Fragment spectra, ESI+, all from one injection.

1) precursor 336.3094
strong (>30%): 151.0957 [C6H15O4+ (loss of C12H27N)]
medium (5-30%): 89.0598 133.0859 298.2725 319.2858 336.3124 [C18H42NO4+ precursor]
Annotation: Tentatively Triethylene Glycol Monododecyl Ether, CCCCCCCCCCCCOCCOCCOCCO or a related isomer (C18H38O4, [M+NH4]+). Likely class: Organooxygen compounds. Estimated probability 0.70. RT 1.9 min.
Candidates for C18H38O4 [M+NH4]+, with the chance of each: Triethylene Glycol Monododecyl Ether, CCCCCCCCCCCCOCCOCCOCCO: 70%; 2-[2-[2-(10-methylundecoxy)ethoxy]ethoxy]ethanol, CC(C)CCCCCCCCCOCCOCCOCCO: 6%; 2-[2-[2-(3-methylundecoxy)ethoxy]ethoxy]ethanol, CCCCCCCCC(C)CCOCCOCCOCCO: 5%; 2-[2-[2-(9-methylundecoxy)ethoxy]ethoxy]ethanol, CCC(C)CCCCCCCCOCCOCCOCCO: 4%; 2-[2-[2-(5-methylundecoxy)ethoxy]ethoxy]ethanol, CCCCCCC(C)CCCCOCCOCCOCCO: 3%; other: 12%

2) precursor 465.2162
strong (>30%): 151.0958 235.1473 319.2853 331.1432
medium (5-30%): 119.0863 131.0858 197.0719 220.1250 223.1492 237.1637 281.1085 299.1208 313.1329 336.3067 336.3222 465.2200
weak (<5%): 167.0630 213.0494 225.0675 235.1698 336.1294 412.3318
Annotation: Low-mass fragments fit 131.0858 C10H11+, 119.0863 C9H11+. RT 1.9 min.

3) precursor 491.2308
strong (>30%): 229.0017 [C5H11O6P2+] 435.1688 [C19H33O7P2+ (loss of C4H8)]
medium (5-30%): 165.0303 [C5H10O4P+] 183.0407 379.1064 [C15H25O7P2+ (loss of C8H16)] 491.2311 [C23H41O7P2+ precursor]
weak (<5%): 117.0098 147.0199 417.1578
Annotation: Best ion formula, uncertain: C23H41O7P2+. Likely class: Benzene and substituted derivatives. Estimated probability 0.59. RT 1.9 min.

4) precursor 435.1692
strong (>30%): 229.0009 [C10H7NaO3P+] 435.1675 [C24H29NaO4P+ precursor]
medium (5-30%): 117.0089 147.0200 165.0301 183.0400 379.1051 [C20H21NaO4P+ (loss of C4H8)]
weak (<5%): 135.0192 147.1165 153.0291 159.0188 [C4H9NaO3P+] 198.9911 210.9908 215.0788 361.0990 417.1636
Annotation: Best ion formula, uncertain: C24H29NaO4P+. May be an in-source fragment. Estimated probability 0.76. RT 2.0 min.

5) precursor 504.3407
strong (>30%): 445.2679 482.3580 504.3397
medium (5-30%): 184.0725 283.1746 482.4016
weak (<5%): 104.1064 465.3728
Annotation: Best ion formula, uncertain: C24H52NNaO6P+. RT 2.0 min.

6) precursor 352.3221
strong (>30%): 335.2932 [C22H39O2+ (loss of NH3)] 352.3200 [C22H42NO2+ precursor]
medium (5-30%): 67.0558 81.0699 [C6H9+] 95.0840 123.1168 [C9H15+] 141.1300 173.1315 [C13H17+ (loss of C9H25NO2)] 317.2839 [C22H37O+ (loss of H2O + NH3)]
weak (<5%): 55.0534 [C4H7+] 57.0712 97.1010 [C7H13+] 109.1004 [C8H13+] 135.1141 137.1298 149.1325 151.1469 [C11H19+] 153.1254 226.1780 251.2019 299.2754 307.2926
Annotation: Ion C22H42NO2+, likely [M+NH4]+ of C22H38O2; structure open. Likely class: Fatty Acyls. Estimated probability 0.87. RT 2.1 min.

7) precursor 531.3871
strong (>30%): 119.0849 [C9H11+] 531.3846 [C27H56NaO8+ precursor]
medium (5-30%): 133.0635 [C9H9O+] 508.3738
weak (<5%): 184.0721 235.1468 243.1006 263.1257 279.1206 307.1166 379.0953 397.2000 411.1779 435.1570 472.2859 473.2596 487.3620 491.2212
Annotation: Ion C27H56NaO8+, likely [M+Na]+ of C27H56O8; structure open. This ion alone may not settle the call. Estimated probability 0.72. RT 2.1 min.

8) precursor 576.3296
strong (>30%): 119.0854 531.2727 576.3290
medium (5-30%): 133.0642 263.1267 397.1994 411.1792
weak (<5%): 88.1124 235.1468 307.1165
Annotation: Ranked ion formulas (unconfirmed): C28H51NO9P+ (95% of fragment height); C35H46NO6+ (95% of fragment height). Losses from the precursor: C2H7N to 531.2727. Low-mass fragments fit 119.0854 C9H11+, 88.1124 C5H14N+. RT 2.1 min.

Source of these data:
Source: Mus musculus
Study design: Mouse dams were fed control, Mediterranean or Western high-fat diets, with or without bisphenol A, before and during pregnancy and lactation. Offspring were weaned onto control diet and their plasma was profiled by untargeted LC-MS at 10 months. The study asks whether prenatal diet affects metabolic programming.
Time: 10 months
Material: plasma
Treatment: maternal control diet plus BPA
Study: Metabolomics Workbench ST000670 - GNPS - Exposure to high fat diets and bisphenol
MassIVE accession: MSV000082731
